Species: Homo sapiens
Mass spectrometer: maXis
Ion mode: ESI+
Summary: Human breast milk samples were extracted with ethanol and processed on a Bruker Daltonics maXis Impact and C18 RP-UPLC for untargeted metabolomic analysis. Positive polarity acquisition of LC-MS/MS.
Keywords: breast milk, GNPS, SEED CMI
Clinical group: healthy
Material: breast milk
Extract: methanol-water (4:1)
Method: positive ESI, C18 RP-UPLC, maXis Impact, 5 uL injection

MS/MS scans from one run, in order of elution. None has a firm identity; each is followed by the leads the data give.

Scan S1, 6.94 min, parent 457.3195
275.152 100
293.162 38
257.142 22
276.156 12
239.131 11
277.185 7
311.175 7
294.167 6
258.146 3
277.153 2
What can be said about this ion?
Tentative formulas, best first: C24H46N2O4P+, score 0.48.

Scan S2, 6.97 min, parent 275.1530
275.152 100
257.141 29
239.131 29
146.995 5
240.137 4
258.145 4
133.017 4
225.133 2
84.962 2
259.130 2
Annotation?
Mass differences fit H2O to 257.141, 2 H2O to 239.131.

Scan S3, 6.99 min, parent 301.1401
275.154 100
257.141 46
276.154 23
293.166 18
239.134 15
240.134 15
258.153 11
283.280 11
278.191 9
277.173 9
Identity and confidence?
Ion formula C16H22NaO4+; adduct and structure open. This ion alone may not settle the call. Much of the strong signal is not assigned to this ion.

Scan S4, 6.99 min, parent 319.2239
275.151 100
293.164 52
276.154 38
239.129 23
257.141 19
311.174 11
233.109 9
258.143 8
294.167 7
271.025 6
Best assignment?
Ion formula C18H32NaO3+; adduct and structure open. This ion alone may not settle the call. Much of the strong signal is not assigned to this ion.

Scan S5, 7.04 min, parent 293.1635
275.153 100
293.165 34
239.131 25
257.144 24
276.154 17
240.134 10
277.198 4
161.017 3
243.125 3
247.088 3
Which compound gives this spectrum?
Mass differences fit H2O to 275.153. Tentative formulas, best first: C19H21N2O+, score 0.87. If right, neutral C19H20N2O, [M+H]+.

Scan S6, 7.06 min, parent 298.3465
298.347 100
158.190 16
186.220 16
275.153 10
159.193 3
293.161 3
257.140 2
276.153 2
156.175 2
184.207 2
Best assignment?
Tentative composition C20H44N+. This scan alone may not settle the call.

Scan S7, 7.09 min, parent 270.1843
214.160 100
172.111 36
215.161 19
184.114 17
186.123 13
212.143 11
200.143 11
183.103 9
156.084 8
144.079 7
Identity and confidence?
Ion formula C18H24NO+; adduct and structure open. This scan alone may not settle the call.

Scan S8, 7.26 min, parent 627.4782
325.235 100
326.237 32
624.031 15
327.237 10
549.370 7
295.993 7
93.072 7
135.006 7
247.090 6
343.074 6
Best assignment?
Tentative composition C34H68NaO8+. This scan alone may not settle the call. Estimated probability 0.74.

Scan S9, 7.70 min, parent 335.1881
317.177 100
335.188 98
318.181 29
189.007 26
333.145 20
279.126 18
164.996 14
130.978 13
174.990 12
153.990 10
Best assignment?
Mass differences fit H2O to 317.177, C4H8 to 279.126.

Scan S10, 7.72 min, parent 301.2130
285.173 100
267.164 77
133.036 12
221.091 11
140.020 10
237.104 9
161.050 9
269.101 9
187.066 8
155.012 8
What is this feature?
Tentative composition C18H30NaO2+. This scan alone may not settle the call. Much of the strong signal is not assigned to this ion.

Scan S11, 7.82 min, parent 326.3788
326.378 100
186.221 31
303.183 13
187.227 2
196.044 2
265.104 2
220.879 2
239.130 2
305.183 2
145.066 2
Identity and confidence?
Tentatively Didecyl-dimethylammonium, CCCCCCCCCC[N+](C)(C)CCCCCCCCCC or a related isomer (C22H48N, [M]+). Class: Organonitrogen compounds. Estimated probability 0.58.
Candidates for C22H48N [M]+, with the chance of each: Didecyl-dimethylammonium, CCCCCCCCCC[N+](C)(C)CCCCCCCCCC (0.34); none of these (0.66)

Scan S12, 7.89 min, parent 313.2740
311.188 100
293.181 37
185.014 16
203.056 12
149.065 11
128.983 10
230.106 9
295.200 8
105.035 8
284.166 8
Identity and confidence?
Tentative composition C19H37O3+. This scan alone may not settle the call. Much of the strong signal is not assigned to this ion.

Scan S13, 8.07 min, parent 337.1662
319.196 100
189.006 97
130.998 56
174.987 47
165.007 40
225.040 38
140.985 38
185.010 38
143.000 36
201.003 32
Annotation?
Reads as metal adduct ion. This scan alone may not settle the call. Estimated probability 0.69.

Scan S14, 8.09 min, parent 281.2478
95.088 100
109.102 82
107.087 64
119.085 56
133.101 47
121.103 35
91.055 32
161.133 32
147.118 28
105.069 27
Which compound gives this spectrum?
Ion formula C18H33O2+; adduct and structure open. This scan alone may not settle the call.

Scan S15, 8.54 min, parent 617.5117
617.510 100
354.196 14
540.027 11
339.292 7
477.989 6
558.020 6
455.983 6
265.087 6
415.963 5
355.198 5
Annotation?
Ion formula C37H70NaO5+; adduct and structure open. This scan alone may not settle the call.

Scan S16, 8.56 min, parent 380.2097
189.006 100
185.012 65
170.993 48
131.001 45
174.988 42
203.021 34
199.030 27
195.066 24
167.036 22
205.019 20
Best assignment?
Reads as metal adduct ion. Estimated probability 0.60.

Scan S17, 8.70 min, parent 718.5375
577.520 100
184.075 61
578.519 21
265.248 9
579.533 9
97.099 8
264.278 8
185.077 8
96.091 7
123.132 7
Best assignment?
Mass differences fit C2H8NO4P to 577.520. Ion formula C39H77NO8P+; adduct and structure open. Class: Glycerophospholipids. This scan alone may not settle the call. Estimated probability 0.98.

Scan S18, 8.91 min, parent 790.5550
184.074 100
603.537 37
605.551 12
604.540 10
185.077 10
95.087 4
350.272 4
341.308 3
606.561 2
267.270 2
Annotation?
A weak lead: PS 36:2, C42H78NO10P, [M+H]+. What was isolated is the M+2 isotope of that ion. Estimated probability 0.51.

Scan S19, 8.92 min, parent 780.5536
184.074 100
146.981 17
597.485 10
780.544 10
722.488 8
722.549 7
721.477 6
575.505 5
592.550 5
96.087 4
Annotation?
Main product ions: 721.477 C39H71NaO8P+, 575.505 C37H67O4+, 146.981 C2H5NaO4P+. Tentative composition C42H80NNaO8P+. Class: Glycerophospholipids. Estimated probability 0.62.

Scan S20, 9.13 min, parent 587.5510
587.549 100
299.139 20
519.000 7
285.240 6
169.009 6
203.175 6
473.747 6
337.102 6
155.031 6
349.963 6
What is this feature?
Tentative composition C36H72N2NaO2+. This ion alone may not settle the call.

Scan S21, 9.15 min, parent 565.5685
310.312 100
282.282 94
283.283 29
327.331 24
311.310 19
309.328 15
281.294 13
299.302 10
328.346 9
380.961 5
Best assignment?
Ion formula C36H73N2O2+; adduct and structure open. This scan alone may not settle the call. Much of the strong signal is not assigned to this ion.

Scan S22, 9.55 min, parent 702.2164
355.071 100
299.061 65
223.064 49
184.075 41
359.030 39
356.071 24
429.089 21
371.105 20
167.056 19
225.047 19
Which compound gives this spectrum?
Reads as siloxane background ion. Estimated probability 0.95.

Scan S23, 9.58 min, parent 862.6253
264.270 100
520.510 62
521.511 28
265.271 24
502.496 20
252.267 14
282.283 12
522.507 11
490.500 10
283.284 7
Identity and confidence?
Ion formula C46H88NO13+; adduct and structure open. This scan alone may not settle the call.

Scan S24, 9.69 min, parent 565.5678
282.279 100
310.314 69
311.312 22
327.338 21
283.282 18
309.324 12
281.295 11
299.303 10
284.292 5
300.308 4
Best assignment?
Likely N-[2-(hexadecanoylamino)ethyl]octadecanamide, CCCCCCCCCCCCCCCCCC(=O)NCCNC(=O)CCCCCCCCCCCCCCC or a close isomer (C36H72N2O2, [M+H]+). This scan alone may not settle the call. Estimated probability 0.72.
Candidates for C36H72N2O2 [M+H]+, with the chance of each: N-[2-(hexadecanoylamino)ethyl]octadecanamide, CCCCCCCCCCCCCCCCCC(=O)NCCNC(=O)CCCCCCCCCCCCCCC (0.72); none of these (0.28)

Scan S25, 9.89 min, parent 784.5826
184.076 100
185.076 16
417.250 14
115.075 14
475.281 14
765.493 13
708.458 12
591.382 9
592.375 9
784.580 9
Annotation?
Probably PC 36:3, C44H82NO8P, as [M+H]+. Estimated probability 0.76.

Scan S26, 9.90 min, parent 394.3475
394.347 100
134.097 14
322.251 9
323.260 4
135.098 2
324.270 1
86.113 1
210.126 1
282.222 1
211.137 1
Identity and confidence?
Ion formula C28H44N+; adduct and structure open. This scan alone may not settle the call.

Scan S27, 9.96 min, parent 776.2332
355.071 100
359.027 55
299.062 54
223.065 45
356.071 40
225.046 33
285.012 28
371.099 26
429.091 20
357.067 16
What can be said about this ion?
Reads as siloxane background ion. Estimated probability 0.95.

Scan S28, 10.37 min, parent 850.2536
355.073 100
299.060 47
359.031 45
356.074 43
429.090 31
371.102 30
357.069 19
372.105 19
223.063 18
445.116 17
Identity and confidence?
Reads as siloxane background ion. Estimated probability 0.95.

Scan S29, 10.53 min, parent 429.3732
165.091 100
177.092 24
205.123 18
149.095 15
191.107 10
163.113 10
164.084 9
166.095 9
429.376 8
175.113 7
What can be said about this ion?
Ion formula C29H49O2+; adduct and structure open. This scan alone may not settle the call. Estimated probability 0.97.

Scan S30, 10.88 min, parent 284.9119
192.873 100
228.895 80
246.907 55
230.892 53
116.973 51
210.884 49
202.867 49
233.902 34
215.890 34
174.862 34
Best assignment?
Reads as inorganic or metal-containing ion. Estimated probability 0.80.

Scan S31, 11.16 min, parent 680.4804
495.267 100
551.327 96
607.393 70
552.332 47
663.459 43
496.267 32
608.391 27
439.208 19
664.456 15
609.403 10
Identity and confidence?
Fragments: 551.327 C34H48O4P+, 495.267 C30H40O4P+. [M+NH4]+ of C42H63O4P, probably Tris(2,4-di-tert-butylphenyl)phosphate, CC(C)(C)c1ccc(OP(=O)(Oc2ccc(C(C)(C)C)cc2C(C)(C)C)Oc2ccc(C(C)(C)C)cc2C(C)(C)C)c(C(C)(C)C)c1. Class: Organic phosphoric acids and derivatives. Estimated probability 0.79.
Candidates for C42H63O4P [M+NH4]+, with the chance of each: Tris(2,4-di-tert-butylphenyl)phosphate, CC(C)(C)c1ccc(OP(=O)(Oc2ccc(C(C)(C)C)cc2C(C)(C)C)Oc2ccc(C(C)(C)C)cc2C(C)(C)C)c(C(C)(C)C)c1 (0.79); none of these (0.21)

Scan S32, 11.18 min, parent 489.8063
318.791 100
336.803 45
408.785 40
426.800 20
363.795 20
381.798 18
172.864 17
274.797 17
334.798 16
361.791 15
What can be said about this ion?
Reads as inorganic or metal-containing ion. Estimated probability 0.65.

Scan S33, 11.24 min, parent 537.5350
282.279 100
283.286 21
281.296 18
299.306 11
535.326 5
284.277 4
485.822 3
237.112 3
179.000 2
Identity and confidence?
Tentatively N-[2-(hexadecanoylamino)ethyl]hexadecanamide, CCCCCCCCCCCCCCCC(=O)NCCNC(=O)CCCCCCCCCCCCCCC or a related isomer (C34H68N2O2, [M+H]+). Class: Fatty Acyls. Estimated probability 0.67.
Candidates for C34H68N2O2 [M+H]+, with the chance of each: N-[2-(hexadecanoylamino)ethyl]hexadecanamide, CCCCCCCCCCCCCCCC(=O)NCCNC(=O)CCCCCCCCCCCCCCC (0.67); none of these (0.33)

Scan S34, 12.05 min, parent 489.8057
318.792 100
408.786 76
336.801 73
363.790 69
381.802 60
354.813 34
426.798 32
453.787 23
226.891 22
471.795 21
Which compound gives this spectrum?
Reads as inorganic or metal-containing ion. Estimated probability 0.80.
